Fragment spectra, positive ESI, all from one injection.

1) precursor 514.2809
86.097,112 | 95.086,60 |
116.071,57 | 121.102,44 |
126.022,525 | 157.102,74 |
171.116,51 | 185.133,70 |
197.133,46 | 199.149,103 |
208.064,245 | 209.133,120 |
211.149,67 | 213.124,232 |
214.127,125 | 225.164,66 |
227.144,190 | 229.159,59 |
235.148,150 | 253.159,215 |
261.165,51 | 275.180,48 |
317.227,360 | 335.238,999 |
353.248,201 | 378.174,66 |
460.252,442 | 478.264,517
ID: Low-mass fragments fit 157.102 C12H13+, 116.071 C5H10NO2+, 95.086 C7H11+, 86.097 C5H12N+. No confident formula. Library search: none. Eluted at 2.6 min.

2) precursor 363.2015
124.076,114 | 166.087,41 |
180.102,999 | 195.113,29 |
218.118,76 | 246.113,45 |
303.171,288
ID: Tentative composition C18H27N4O4+. Eluted at 2.7 min.
Peak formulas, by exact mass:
303.171 C17H23N2O3+ (CH4N2O lost)
246.113 C14H16NO3+
218.118 C13H16NO2+
180.102 C10H14NO2+
166.087 C9H12NO2+
124.076 C7H10NO+

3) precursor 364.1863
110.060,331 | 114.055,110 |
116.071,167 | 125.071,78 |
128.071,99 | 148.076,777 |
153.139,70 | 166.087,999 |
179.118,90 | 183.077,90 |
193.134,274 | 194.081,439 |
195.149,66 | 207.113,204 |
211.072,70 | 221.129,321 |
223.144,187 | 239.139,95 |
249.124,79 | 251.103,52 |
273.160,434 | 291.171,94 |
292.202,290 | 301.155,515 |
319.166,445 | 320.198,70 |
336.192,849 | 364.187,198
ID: Tentative composition C18H26N3O5+. A better scan would help confirm this. Eluted at 2.7 min.
Peak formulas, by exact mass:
364.187 precursor
336.192 C17H26N3O4+ (CO lost)
320.198 C17H26N3O3+ (CO2 lost)
319.166 C17H23N2O4+ (CH3NO lost)
301.155 C17H21N2O3+ (CH5NO2 lost)
292.202 C16H26N3O2+ (C2O3 lost)
291.171 C16H23N2O3+ (C2H3NO2 lost)
273.160 C16H21N2O2+ (C2H5NO3 lost)
251.103 C12H15N2O4+
249.124 C13H17N2O3+
239.139 C12H19N2O3+
223.144 C12H19N2O2+
221.129 C12H17N2O2+
211.072 C9H11N2O4+
207.113 C11H15N2O2+
195.149 C11H19N2O+
194.081 C10H12NO3+
193.134 C11H17N2O+
183.077 C8H11N2O3+
179.118 C10H15N2O+
166.087 C9H12NO2+
153.139 C9H17N2+
148.076 C9H10NO+
128.071 C6H10NO2+
125.071 C6H9N2O+
116.071 C5H10NO2+
114.055 C5H8NO2+
110.060 C6H8NO+

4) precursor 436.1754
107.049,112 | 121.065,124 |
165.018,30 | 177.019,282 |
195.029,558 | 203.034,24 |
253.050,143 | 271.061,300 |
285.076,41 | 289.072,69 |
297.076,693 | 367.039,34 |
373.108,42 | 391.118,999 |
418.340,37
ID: Mass differences fit C2H7N to 391.118. Candidate ion formulas, none certain: C25H26NO6+ (91% of fragment height); C17H30N3O8S+ (89% of fragment height). The first would be C25H25NO6 as [M+H]+. Assuming C25H26NO6+: fragment formulas: 391.118 C23H19O6+, 373.108 C23H17O5+, 297.076 C17H13O5+, 289.072 C15H13O6+, 285.076 C16H13O5+, 271.061 C15H11O5+, 253.050 C15H9O4+, 195.029 C9H7O5+, 177.019 C9H5O4+, 121.065 C8H9O+, 107.049 C7H7O+. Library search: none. Eluted at 3.1 min.

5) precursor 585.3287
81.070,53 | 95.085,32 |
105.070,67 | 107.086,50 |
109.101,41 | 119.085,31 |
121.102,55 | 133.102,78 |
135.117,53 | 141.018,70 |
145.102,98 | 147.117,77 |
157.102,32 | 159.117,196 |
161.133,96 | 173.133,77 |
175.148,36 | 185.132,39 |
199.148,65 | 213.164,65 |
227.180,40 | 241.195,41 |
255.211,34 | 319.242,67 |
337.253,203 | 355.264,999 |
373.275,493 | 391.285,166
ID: C30H49O11+; most likely C30H48O11 as [M+H]+. No structure assigned. Class: Steroids and steroid derivatives. Eluted at 3.4 min.
Peak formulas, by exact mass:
391.285 C24H39O4+
373.275 C24H37O3+
355.264 C24H35O2+
319.242 C24H31+
241.195 C18H25+
213.164 C16H21+
199.148 C15H19+
173.133 C13H17+
161.133 C12H17+
159.117 C12H15+
147.117 C11H15+
145.102 C11H13+
141.018 C6H5O4+
135.117 C10H15+
133.102 C10H13+
121.102 C9H13+
109.101 C8H13+
107.086 C8H11+
105.070 C8H9+
81.070 C6H9+
Ranked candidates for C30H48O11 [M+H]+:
hyocholate 6-O-(beta-glucuronate), CC(CCC(=O)O)C1CCC2C3C(O)C(OC4OC(C(=O)O)C(O)C(O)C4O)C4CC(O)CCC4(C)C3CCC12C 0.08
CC(CCC(=O)O)C1CCC2C3C(OC4OC(C(=O)O)C(O)C(O)C4O)C(O)C4CC(O)CCC4(C)C3CCC12C 0.06
none of these 0.86

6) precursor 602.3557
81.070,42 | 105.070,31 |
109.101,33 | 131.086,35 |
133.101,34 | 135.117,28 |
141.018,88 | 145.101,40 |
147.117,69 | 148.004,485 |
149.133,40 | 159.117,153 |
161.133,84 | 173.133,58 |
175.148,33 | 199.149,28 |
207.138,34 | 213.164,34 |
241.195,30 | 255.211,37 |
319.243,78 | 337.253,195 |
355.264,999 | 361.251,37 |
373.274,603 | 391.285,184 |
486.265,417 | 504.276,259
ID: Ion formula C30H52NO11+; adduct and structure open. Eluted at 3.4 min.

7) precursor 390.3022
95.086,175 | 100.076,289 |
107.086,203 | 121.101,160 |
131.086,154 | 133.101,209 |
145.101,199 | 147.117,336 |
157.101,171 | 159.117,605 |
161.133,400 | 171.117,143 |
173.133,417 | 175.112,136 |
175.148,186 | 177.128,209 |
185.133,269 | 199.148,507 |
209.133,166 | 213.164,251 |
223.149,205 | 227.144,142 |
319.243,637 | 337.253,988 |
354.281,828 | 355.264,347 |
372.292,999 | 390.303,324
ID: C24H40NO3+; most likely C24H39NO3 as [M+H]+. No structure assigned. Class: Steroids and steroid derivatives. Eluted at 3.4 min.
Peak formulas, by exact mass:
390.303 precursor
372.292 C24H38NO2+ (H2O lost)
355.264 C24H35O2+ (H2O + NH3 lost)
337.253 C24H33O+ (2 H2O + NH3 lost)
319.243 C24H31+ (H9NO3 lost)
213.164 C16H21+
209.133 C16H17+
199.148 C15H19+
185.133 C14H17+
177.128 C12H17O+
175.148 C13H19+
175.112 C12H15O+
173.133 C13H17+
171.117 C13H15+
161.133 C12H17+
159.117 C12H15+
157.101 C12H13+
147.117 C11H15+
145.101 C11H13+
133.101 C10H13+
131.086 C10H11+
121.101 C9H13+
107.086 C8H11+
100.076 C5H10NO+
95.086 C7H11+
Ranked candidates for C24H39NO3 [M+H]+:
CC(CCC(N)=O)C1CCC2C3C(=O)CC4CC(O)CCC4(C)C3CCC12C 0.13
CC(CCC(N)=O)C1CCC2C3CC(=O)C4CC(O)CCC4(C)C3CCC12C (in silico) 0.11
none of these 0.76

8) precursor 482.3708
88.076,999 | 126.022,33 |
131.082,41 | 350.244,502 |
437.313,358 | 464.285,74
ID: Mass differences fit C2H7N to 437.313. Low-mass fragments fit 88.076 C4H10NO+. No confident formula. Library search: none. Eluted at 3.6 min.

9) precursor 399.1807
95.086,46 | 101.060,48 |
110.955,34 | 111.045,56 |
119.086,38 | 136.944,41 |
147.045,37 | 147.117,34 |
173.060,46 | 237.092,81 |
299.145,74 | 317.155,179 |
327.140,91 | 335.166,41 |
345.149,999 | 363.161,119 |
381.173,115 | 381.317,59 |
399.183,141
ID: C23H27O6+; most likely C23H26O6 as [M+H]+. No structure assigned. Eluted at 3.7 min.
Peak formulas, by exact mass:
399.183 precursor
345.149 C23H21O3+ (3 H2O lost)
335.166 C22H23O3+ (CH2O2 + H2O lost)
317.155 C22H21O2+ (CH6O4 lost)
237.092 C16H13O2+
173.060 C11H9O2+
111.045 C6H7O2+
101.060 C5H9O2+
95.086 C7H11+

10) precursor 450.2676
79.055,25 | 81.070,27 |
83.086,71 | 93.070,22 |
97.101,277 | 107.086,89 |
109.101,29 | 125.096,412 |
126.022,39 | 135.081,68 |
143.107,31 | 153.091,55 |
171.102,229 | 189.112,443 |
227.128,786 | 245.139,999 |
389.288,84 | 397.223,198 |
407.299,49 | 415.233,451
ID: Low-mass fragments fit 171.102 C9H15O3+, 135.081 C9H11O+, 125.096 C8H13O+, 107.086 C8H11+, 97.101 C7H13+, 83.086 C6H11+. No confident formula. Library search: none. Eluted at 3.9 min.

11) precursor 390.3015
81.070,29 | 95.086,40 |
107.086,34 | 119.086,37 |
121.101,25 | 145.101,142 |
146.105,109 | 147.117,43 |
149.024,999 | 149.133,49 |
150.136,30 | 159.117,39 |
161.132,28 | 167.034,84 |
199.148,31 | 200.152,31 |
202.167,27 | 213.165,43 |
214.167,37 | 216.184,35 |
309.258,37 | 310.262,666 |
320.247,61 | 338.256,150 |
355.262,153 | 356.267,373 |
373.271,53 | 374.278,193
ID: Tentative composition C24H40NO3+. Eluted at 4.4 min.

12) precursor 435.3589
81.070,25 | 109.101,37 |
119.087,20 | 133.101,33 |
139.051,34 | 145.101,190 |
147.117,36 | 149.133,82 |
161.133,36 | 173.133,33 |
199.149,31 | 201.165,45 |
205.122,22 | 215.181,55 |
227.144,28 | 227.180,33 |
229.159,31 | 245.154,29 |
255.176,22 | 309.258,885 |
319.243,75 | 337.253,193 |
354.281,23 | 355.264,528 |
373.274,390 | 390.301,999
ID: C26H47N2O3+; most likely C26H43NO3 as [M+NH4]+. No structure assigned. Eluted at 4.4 min.
Peak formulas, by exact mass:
390.301 C24H40NO3+ (C2H7N lost)
309.258 C23H33+
201.165 C15H21+
149.133 C11H17+
145.101 C11H13+
Ranked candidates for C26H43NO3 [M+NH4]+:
CC(CCC(=O)N(C)C)C1CCC2C3CCC4CC(O)CCC4(C)C3CC(=O)C12C (in silico) 0.18
none of these 0.82

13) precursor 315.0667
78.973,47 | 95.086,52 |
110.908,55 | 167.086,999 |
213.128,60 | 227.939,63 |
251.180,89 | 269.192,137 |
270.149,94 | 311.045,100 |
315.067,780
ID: [M+Na]+ of C15H16O4S, probably 4-((4-Isopropoxyphenyl)sulfonyl)phenol, CC(C)Oc1ccc(S(=O)(=O)c2ccc(O)cc2)cc1. Class: Benzene and substituted derivatives. Another ion of the same compound would help confirm this. Eluted at 4.5 min.
Peak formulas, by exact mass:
315.067 precursor
95.086 C7H11+

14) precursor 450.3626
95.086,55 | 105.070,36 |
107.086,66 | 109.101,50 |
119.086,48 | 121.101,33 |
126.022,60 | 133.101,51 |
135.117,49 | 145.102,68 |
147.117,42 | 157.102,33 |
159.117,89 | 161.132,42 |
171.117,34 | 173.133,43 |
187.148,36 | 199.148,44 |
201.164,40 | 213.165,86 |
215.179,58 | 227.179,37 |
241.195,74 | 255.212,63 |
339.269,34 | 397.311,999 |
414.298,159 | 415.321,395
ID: Low-mass fragments fit 159.117 C12H15+, 145.102 C11H13+, 133.101 C10H13+, 109.101 C8H13+, 107.086 C8H11+, 95.086 C7H11+. No confident formula. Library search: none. Eluted at 4.7 min.

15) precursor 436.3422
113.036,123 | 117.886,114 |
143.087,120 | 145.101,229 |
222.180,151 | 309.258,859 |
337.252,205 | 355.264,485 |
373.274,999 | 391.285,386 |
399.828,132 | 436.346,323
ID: C26H46NO4+; most likely C26H42O4 as [M+NH4]+. No structure assigned. Class: Steroids and steroid derivatives. Eluted at 5.0 min.
Peak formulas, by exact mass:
436.346 precursor
391.285 C24H39O4+ (C2H7N lost)
373.274 C24H37O3+ (C2H9NO lost)
355.264 C24H35O2+ (C2H11NO2 lost)
337.252 C24H33O+ (C2H13NO3 lost)
309.258 C23H33+
145.101 C11H13+
Ranked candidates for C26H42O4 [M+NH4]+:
CCOC(=O)CCC(C)C1CCC2C3CCC4CC(O)CCC4(C)C3CC(=O)C12C (in silico) 0.13
COC(=O)CCC(C)C1CCC2C3CCC4CC(OC)CCC4(C)C3CC(=O)C12C 0.06
none of these 0.81

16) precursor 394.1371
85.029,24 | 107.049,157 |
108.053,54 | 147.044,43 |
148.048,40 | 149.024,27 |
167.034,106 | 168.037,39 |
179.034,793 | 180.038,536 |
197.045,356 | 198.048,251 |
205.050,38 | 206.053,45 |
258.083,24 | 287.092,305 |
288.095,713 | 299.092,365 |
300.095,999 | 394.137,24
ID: Ion formula C23H21O6+; adduct and structure open. What was isolated is the M+1 isotope of that ion. Eluted at 5.2 min.

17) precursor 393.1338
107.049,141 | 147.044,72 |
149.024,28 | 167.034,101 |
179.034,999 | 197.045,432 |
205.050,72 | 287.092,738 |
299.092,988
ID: Tentatively methylphelligrin A, COc1cc2c(c(O)c1Cc1ccccc1O)C(=O)CC(c1ccc(O)cc1)O2 or a related isomer (C23H20O6, [M+H]+). Eluted at 5.2 min.
Peak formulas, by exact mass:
299.092 C17H15O5+ (C6H6O lost)
287.092 C16H15O5+
205.050 C11H9O4+
197.045 C9H9O5+
179.034 C9H7O4+
167.034 C8H7O4+
147.044 C9H7O2+
107.049 C7H7O+
Ranked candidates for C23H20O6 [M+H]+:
COc1cc(O)c(Cc2ccccc2O)c(O)c1C(=O)C=Cc1ccc(O)cc1 0.17
methylphelligrin A, COc1cc2c(c(O)c1Cc1ccccc1O)C(=O)CC(c1ccc(O)cc1)O2 0.14
Methylphelligrin B, COc1cc(O)c2c(c1Cc1ccccc1O)OC(c1ccc(O)cc1)CC2=O 0.11
COc1cc(O)c(Cc2ccccc2O)c2c1C(=O)CC(c1ccc(O)cc1)O2 (in silico) 0.10
none of these 0.48

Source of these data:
Species: Mus musculus
Mass spectrometer: Q Exactive
Material: feces
Title: IHCair BSH mouse fecal QE
Keywords: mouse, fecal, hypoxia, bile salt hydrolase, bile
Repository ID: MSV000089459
